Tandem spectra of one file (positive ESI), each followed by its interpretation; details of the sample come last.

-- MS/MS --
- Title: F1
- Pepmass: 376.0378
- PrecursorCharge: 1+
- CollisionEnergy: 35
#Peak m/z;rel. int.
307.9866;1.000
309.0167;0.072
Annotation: [M+H]+ of C15H16Cl3N3O2, probably Prochloraz, CCCN(CCOc1c(Cl)cc(Cl)cc1Cl)C(=O)n1ccnc1. A better scan would help confirm this. (p = 0.83). RT 28.9 min.
Structure candidates for C15H16Cl3N3O2 [M+H]+, most likely first: Prochloraz, CCCN(CCOc1c(Cl)cc(Cl)cc1Cl)C(=O)n1ccnc1 (0.83) | not listed (0.17)

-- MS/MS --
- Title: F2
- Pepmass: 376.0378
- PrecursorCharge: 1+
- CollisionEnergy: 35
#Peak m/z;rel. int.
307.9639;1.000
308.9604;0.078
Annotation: [M+H]+ of C15H16Cl3N3O2, probably Prochloraz, CCCN(CCOc1c(Cl)cc(Cl)cc1Cl)C(=O)n1ccnc1. A better scan would help confirm this. (p = 0.83). RT 28.9 min.
Structure candidates for C15H16Cl3N3O2 [M+H]+, most likely first: Prochloraz, CCCN(CCOc1c(Cl)cc(Cl)cc1Cl)C(=O)n1ccnc1 (0.83) | not listed (0.17)

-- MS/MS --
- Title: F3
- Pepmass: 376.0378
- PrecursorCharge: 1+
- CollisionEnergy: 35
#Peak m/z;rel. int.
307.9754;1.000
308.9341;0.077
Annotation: [M+H]+ of C15H16Cl3N3O2, probably Prochloraz, CCCN(CCOc1c(Cl)cc(Cl)cc1Cl)C(=O)n1ccnc1. A better scan would help confirm this. (p = 0.82). RT 28.9 min.
Peak formulas, by exact mass: 307.9754 = C10H9Cl3N3O2+ (C5H8 lost)
Structure candidates for C15H16Cl3N3O2 [M+H]+, most likely first: Prochloraz, CCCN(CCOc1c(Cl)cc(Cl)cc1Cl)C(=O)n1ccnc1 (0.82) | not listed (0.18)

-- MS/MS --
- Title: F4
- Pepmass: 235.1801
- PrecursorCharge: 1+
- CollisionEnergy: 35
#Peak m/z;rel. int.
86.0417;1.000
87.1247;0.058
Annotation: Best ion formula, uncertain: C14H23N2O+. Some main peaks are unassigned, so the spectrum may be mixed. RT 29.0 min.

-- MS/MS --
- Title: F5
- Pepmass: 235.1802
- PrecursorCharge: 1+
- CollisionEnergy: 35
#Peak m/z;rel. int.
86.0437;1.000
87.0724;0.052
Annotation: Best ion formula, uncertain: C14H23N2O+. Some main peaks are unassigned, so the spectrum may be mixed. RT 29.0 min.

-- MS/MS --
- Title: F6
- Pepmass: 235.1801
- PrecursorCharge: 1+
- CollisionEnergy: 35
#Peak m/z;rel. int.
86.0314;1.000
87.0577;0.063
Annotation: Best ion formula, uncertain: C14H23N2O+. Some main peaks are unassigned, so the spectrum may be mixed. RT 29.1 min.

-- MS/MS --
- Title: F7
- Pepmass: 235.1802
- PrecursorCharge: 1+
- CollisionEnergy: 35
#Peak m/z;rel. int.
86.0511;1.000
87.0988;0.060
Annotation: Best ion formula, uncertain: C14H23N2O+. Some main peaks are unassigned, so the spectrum may be mixed. RT 29.2 min.

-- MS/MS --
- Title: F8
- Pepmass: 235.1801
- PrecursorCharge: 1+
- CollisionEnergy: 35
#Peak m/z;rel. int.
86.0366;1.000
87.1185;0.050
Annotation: Best ion formula, uncertain: C14H23N2O+. Some main peaks are unassigned, so the spectrum may be mixed. RT 29.2 min.

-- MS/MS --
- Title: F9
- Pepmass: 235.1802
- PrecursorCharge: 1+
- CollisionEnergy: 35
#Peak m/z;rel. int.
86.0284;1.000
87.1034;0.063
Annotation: Best ion formula, uncertain: C14H23N2O+. Some main peaks are unassigned, so the spectrum may be mixed. RT 29.3 min.

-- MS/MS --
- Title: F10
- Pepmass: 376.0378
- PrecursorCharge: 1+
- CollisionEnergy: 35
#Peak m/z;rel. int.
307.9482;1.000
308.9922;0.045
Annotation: Best ion formula, uncertain: C15H17Cl3N3O2+. A better scan would help confirm this. Some main peaks are unassigned, so the spectrum may be mixed. RT 29.4 min.

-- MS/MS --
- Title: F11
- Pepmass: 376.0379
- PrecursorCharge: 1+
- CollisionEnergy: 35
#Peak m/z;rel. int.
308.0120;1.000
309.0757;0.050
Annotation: [M+H]+ of C15H16Cl3N3O2; best candidate, uncertain: Prochloraz, CCCN(CCOc1c(Cl)cc(Cl)cc1Cl)C(=O)n1ccnc1. A better scan would help confirm this. (p = 0.69). RT 29.4 min.
Peak formulas, by exact mass: 308.0120 = C11H13Cl3N3O+ (C4H4O lost)
Structure candidates for C15H16Cl3N3O2 [M+H]+, most likely first: Prochloraz, CCCN(CCOc1c(Cl)cc(Cl)cc1Cl)C(=O)n1ccnc1 (0.69) | not listed (0.31)

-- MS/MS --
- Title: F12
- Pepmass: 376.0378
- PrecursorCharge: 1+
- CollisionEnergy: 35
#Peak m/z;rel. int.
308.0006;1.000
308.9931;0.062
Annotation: [M+H]+ of C15H16Cl3N3O2; best candidate, uncertain: Prochloraz, CCCN(CCOc1c(Cl)cc(Cl)cc1Cl)C(=O)n1ccnc1. A better scan would help confirm this. (p = 0.69). RT 29.4 min.
Peak formulas, by exact mass: 308.9931 = C11H12Cl3N2O2+ (C4H5N lost) | 308.0006 = C12H13Cl3NO2+ (C3H4N2 lost)
Structure candidates for C15H16Cl3N3O2 [M+H]+, most likely first: Prochloraz, CCCN(CCOc1c(Cl)cc(Cl)cc1Cl)C(=O)n1ccnc1 (0.69) | not listed (0.31)

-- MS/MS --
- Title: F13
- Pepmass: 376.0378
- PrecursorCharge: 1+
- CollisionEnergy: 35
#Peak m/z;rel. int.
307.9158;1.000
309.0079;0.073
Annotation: Best ion formula, uncertain: C15H17Cl3N3O2+. A better scan would help confirm this. Some main peaks are unassigned, so the spectrum may be mixed. RT 29.5 min.

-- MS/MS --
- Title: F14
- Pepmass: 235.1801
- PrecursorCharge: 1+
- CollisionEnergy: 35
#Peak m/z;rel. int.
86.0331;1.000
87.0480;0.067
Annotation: Best ion formula, uncertain: C14H23N2O+. Some main peaks are unassigned, so the spectrum may be mixed. RT 29.5 min.

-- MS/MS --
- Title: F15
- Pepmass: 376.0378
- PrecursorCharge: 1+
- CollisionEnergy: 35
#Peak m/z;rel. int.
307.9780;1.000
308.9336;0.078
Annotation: Best ion formula, uncertain: C15H17Cl3N3O2+. A better scan would help confirm this. RT 29.5 min.

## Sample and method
Study organism: Cucurbita maxima
Instrument: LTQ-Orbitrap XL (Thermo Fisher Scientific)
Sample: organism: Cucurbita maxima; treatment: boiled; isolate: KDRI2022_SE67_CM0001; tissue: fruit
Data set: LC-MS analysis of boiled squash
